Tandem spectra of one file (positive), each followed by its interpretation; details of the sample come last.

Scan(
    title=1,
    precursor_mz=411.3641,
    peakList=[(98.9761, 47), (121.1012, 15, "C9H13+"), (134.9985, 9), (149.0954, 100, "C10H13O+"), (150.0990, 15), (153.0087, 7), (174.1066, 8), (175.1136, 27), (175.1503, 8), (189.1278, 94, "C13H17O+"), (193.1188, 8), (228.9818, 10), (265.1476, 8), (287.1671, 10), (305.1755, 10), (307.1558, 15), (323.1367, 8), (325.1660, 10)]
)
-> Ion formula probably C29H47O+. Estimated probability 0.76. Elutes at 6.9 min.
Chance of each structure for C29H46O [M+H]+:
  0.15 CC(C)=CCCC(C)CCCC(C)=CCCC1(C)CCc2cc(C)c(C)c(C)c2O1
  0.10 Stigmasta-4,6-dien-3-one, CCC(CCC(C)C1CCC2C3C=CC4=CC(=O)CCC4(C)C3CCC12C)C(C)C
  0.05 CCC1=CC2=CC(=O)CCC2(C)C2CCC3(C)C(C(C)CCCC(C)C)CCC3C12
  0.70 something else

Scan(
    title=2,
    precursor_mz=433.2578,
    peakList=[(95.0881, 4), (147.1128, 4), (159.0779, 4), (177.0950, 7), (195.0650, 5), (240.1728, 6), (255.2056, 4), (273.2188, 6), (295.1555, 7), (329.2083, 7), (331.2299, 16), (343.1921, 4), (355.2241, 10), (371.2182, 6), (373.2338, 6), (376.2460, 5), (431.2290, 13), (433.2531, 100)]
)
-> Losses from the precursor: C2H4O2 to 373.2338. By mass alone: 147.1128 C6H15N2O2+. Elutes at 6.5 min.

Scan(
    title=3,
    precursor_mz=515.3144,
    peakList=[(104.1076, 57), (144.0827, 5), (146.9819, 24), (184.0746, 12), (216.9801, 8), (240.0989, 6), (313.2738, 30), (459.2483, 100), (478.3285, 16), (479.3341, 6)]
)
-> Losses from the precursor: C4H8 to 459.2483. By mass alone: 104.1076 C5H14NO+. Elutes at 7.0 min.

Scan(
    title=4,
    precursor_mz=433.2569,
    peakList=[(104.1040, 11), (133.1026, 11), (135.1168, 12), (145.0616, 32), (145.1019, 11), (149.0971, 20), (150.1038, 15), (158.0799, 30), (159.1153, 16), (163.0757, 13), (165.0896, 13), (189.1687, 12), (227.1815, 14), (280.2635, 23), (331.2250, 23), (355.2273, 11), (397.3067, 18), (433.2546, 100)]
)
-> Ion formula probably C23H38NaO6+. This scan alone may not settle the call. Elutes at 7.1 min.

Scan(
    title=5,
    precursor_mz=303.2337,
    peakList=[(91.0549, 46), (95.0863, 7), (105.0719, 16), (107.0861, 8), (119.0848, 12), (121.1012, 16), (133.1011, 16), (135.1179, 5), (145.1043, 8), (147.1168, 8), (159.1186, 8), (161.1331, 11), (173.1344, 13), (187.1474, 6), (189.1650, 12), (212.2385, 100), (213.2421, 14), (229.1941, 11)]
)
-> The ion is C20H31O2+. Some main peaks are unassigned, so the spectrum may be mixed. Elutes at 7.0 min.

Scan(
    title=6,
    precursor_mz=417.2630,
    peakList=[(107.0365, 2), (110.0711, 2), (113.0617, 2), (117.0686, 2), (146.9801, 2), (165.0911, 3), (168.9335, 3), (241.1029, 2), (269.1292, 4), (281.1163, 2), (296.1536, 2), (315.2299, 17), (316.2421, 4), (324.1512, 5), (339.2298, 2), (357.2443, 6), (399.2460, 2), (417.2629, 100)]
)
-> Ion formula probably C23H38NaO5+. This scan alone may not settle the call. Elutes at 6.9 min.

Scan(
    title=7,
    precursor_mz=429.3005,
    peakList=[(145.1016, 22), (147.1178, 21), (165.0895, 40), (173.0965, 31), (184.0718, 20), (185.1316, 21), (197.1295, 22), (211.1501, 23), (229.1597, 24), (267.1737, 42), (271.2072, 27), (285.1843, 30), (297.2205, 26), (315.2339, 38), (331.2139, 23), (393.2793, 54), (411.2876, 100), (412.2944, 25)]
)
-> Ion formula probably C27H41O4+. Elutes at 6.8 min.

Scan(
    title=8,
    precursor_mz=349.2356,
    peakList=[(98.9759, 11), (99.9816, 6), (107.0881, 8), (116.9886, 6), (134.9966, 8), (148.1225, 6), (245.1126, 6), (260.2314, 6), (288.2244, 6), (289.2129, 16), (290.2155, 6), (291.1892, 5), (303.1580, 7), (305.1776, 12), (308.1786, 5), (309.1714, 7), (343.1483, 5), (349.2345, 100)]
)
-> The ion is C19H34NaO4+. This ion alone may not settle the call. Elutes at 6.9 min.

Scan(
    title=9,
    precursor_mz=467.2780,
    peakList=[(95.0870, 8), (98.9842, 6, "H4O4P+"), (109.1006, 11, "C8H13+"), (128.1068, 5), (145.1038, 6), (147.1140, 5), (149.0967, 100, "C10H13O+"), (150.0987, 17), (155.0101, 24, "C3H8O5P+"), (174.1066, 4), (175.1127, 20, "C12H15O+"), (184.0743, 4), (187.1435, 7), (189.1273, 89, "C13H17O+"), (190.1310, 17), (203.1433, 19, "C14H19O+"), (313.2706, 29), (314.2729, 9)]
)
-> A weak lead: LPG 16:0, C22H45O9P, [M+H-H2O]+. This ion alone may not settle the call. Estimated probability 0.53. Elutes at 7.1 min.

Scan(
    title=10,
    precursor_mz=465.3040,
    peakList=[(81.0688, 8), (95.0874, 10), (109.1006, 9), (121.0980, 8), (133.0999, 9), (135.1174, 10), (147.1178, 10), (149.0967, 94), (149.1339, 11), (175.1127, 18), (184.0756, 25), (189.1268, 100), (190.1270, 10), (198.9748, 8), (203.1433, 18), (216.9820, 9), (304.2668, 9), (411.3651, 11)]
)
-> By mass alone: 149.0967 C10H13O+, 135.1174 C10H15+, 109.1006 C8H13+. Elutes at 7.1 min.

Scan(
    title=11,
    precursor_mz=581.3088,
    peakList=[(98.9852, 14), (109.1011, 5, "C8H13+"), (135.1169, 9, "C10H15+"), (136.1150, 4), (149.1343, 4), (155.0112, 100, "C3H8O5P+"), (163.1492, 5), (184.0732, 10, "C9H12O4+•"), (216.9797, 6), (240.0992, 7), (247.2410, 10, "C18H31+"), (265.2517, 17, "C18H33O+"), (317.0606, 6), (331.2155, 6), (339.2889, 34, "C21H39O3+"), (340.2891, 15), (427.3075, 6, "C24H43O6+"), (547.3112, 5)]
)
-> Ion C27H50O11P+, likely [M+H-H2O]+ of C27H51O12P; structure open. Likely class: Glycerophospholipids. This scan alone may not settle the call. Estimated probability 0.89. Elutes at 6.8 min.

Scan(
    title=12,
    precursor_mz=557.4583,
    peakList=[(105.0699, 8, "C8H9+"), (119.0857, 9, "C9H11+"), (131.0845, 8), (133.1021, 9, "C10H13+"), (147.1166, 12, "C11H15+"), (161.1325, 11, "C12H17+"), (173.1328, 10, "C13H17+"), (175.1482, 11, "C13H19+"), (187.1452, 12), (197.1353, 9), (201.1633, 11, "C15H21+"), (231.2111, 8, "C17H27+"), (279.2313, 10, "C18H31O2+"), (317.2491, 15, "C21H33O2+"), (415.3561, 8, "C28H47O2+"), (521.4346, 12, "C36H57O2+ loss of 2 H2O"), (539.4433, 9, "C36H59O3+ loss of H2O"), (557.4567, 100, "precursor")]
)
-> Ion formula probably C36H61O4+. This scan alone may not settle the call. Estimated probability 0.88. Elutes at 7.2 min.

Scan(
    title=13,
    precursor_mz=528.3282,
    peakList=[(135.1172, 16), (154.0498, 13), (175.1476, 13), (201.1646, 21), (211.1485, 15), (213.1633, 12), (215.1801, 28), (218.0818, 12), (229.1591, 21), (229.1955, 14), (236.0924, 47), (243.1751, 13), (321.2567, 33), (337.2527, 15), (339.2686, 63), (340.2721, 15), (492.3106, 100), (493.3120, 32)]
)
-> By mass alone: 135.1172 C10H15+. Elutes at 6.5 min.

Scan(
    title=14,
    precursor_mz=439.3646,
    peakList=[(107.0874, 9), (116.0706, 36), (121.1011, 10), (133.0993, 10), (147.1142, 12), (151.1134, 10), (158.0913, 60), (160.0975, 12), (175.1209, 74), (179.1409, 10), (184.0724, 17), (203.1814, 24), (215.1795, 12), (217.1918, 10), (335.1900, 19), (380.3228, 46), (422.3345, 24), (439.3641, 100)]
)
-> Likely the lipid FA 18:1 amide of arginine (C24H46N4O3, [M+H]+). Elutes at 7.2 min.

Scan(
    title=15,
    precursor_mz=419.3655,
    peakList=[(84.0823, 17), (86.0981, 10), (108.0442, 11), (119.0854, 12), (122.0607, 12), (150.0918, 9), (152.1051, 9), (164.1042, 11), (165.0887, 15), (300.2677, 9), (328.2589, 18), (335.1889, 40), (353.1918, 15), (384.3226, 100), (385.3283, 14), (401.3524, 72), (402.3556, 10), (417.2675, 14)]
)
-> Ion formula probably C26H47N2O2+. This scan alone may not settle the call. Elutes at 7.1 min.

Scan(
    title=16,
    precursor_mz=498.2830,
    peakList=[(95.0851, 6, "C7H11+"), (98.9851, 18, "H4O4P+"), (109.1031, 4), (137.1302, 4), (144.0793, 20), (145.0819, 6), (155.0109, 18, "C3H8O5P+"), (173.0203, 16, "C3H10O6P+"), (184.0714, 8), (239.2338, 7), (313.2734, 100, "C19H37O3+"), (314.2761, 17), (326.2693, 11, "C19H36NO3+"), (336.2939, 5)]
)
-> A weak lead: LPS 16:0, C22H44NO9P, [M+H]+. This scan alone may not settle the call. Estimated probability 0.69. Elutes at 6.7 min.

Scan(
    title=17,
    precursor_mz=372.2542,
    peakList=[(85.0294, 16, "C4H5O2+"), (95.0889, 10), (103.0532, 14), (107.0480, 13), (107.0850, 9, "C8H11+"), (117.0689, 11), (123.0443, 100, "C7H7O2+"), (124.0457, 14), (131.0485, 30, "C9H7O+"), (137.0240, 25, "C7H5O3+"), (144.1006, 10), (145.0637, 10), (147.0842, 9), (149.0584, 15), (150.0633, 11), (163.0754, 25, "C10H11O2+"), (175.0745, 22, "C11H11O2+"), (189.0907, 10, "C12H13O2+")]
)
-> Ion formula probably C23H34NO3+. This scan alone may not settle the call. Estimated probability 0.75. Elutes at 6.7 min.

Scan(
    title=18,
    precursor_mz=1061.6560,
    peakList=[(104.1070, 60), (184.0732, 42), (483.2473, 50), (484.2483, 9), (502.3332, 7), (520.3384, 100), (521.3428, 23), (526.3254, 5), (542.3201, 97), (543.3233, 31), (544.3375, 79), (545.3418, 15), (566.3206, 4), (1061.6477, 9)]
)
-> Ion formula probably C52H100N2NaO14P2+. Some main peaks are unassigned, so the spectrum may be mixed. Elutes at 6.6 min.

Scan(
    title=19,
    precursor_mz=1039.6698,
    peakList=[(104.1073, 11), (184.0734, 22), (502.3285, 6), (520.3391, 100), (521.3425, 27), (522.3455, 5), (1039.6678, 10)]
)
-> Ion formula probably C52H101N2O14P2+. Some main peaks are unassigned, so the spectrum may be mixed. Elutes at 6.6 min.

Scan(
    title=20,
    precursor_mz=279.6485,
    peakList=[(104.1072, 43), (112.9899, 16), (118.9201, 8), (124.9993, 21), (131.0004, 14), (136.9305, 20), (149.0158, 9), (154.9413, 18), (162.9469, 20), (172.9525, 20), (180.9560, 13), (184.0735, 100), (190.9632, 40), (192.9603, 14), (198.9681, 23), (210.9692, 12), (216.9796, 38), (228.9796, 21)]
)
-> No confident match or formula. Elutes at 6.6 min.

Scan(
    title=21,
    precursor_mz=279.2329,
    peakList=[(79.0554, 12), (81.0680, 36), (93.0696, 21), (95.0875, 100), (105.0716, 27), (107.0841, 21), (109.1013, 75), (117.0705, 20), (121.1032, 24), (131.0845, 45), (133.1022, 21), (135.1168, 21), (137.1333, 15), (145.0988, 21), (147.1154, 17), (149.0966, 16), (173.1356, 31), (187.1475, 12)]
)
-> The ion is C18H31O2+. This scan alone may not settle the call. Elutes at 7.1 min.

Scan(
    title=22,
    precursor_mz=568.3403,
    peakList=[(104.1068, 21, "C5H14NO+"), (124.9994, 5, "C2H6O4P+"), (146.9815, 5), (184.0734, 100, "C5H15NO4P+"), (185.0756, 7), (507.2478, 22), (508.2536, 8), (568.3380, 9, "precursor")]
)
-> A weak lead: LPC 22:6, C30H50NO7P, [M+H]+. Estimated probability 0.63. Elutes at 6.7 min.

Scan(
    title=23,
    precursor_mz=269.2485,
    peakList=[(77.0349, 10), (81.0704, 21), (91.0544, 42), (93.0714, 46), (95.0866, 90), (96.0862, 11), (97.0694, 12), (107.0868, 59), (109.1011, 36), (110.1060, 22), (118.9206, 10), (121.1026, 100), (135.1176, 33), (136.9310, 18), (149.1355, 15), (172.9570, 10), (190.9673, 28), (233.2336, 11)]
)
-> The ion is C17H33O2+. This scan alone may not settle the call. Elutes at 7.0 min.

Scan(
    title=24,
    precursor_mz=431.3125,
    peakList=[(106.0516, 37, "C6H6N2+•"), (109.1031, 15), (116.0343, 27, "C4H6NO3+"), (145.0611, 100, "C5H9N2O3+"), (146.0661, 10), (163.0731, 17), (163.1465, 11), (181.0289, 12), (184.0742, 26), (185.1334, 17, "C14H17+"), (189.1269, 16, "C13H17O+"), (233.2296, 15), (240.0987, 24), (251.2382, 16, "C17H31O+"), (280.2625, 31, "C18H34NO+"), (331.2248, 19), (339.2187, 51), (395.2725, 14)]
)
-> Tentatively N-3-hydroxy-13-methyl-hexadecanoyl glycyl-serine, CC(C)CCCCCCCCCCCC(O)CC(=O)NCC(=O)NC(CO)C(=O)O or a related isomer (C22H42N2O6, [M+H]+). Likely class: Carboxylic acids and derivatives. This scan alone may not settle the call. Estimated probability 0.57. Elutes at 7.2 min.
Chance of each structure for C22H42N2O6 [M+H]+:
  0.57 N-3-hydroxy-13-methyl-hexadecanoyl glycyl-serine, CC(C)CCCCCCCCCCCC(O)CC(=O)NCC(=O)NC(CO)C(=O)O
  0.03 CCCCCCCCCCCCCCC(O)CC(=O)NCC(=O)NC(CO)C(=O)O (in silico)
  0.40 something else

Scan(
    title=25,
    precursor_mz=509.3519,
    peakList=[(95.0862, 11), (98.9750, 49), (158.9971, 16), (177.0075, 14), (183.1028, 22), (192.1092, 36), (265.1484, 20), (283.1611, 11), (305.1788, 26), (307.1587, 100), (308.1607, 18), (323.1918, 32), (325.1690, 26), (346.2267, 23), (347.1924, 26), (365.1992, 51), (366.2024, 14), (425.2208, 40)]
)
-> By mass alone: 95.0862 C7H11+. Elutes at 7.0 min.

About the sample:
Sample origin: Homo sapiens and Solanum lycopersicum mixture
Acquired on: maXis
Sample: serum percent: 25; extract: 70/30 methanol/water, SPE Oasis HLB; material: mixture of human serum (NIST SRM 1950), human fecal extracts and tomato seedling extract
Title: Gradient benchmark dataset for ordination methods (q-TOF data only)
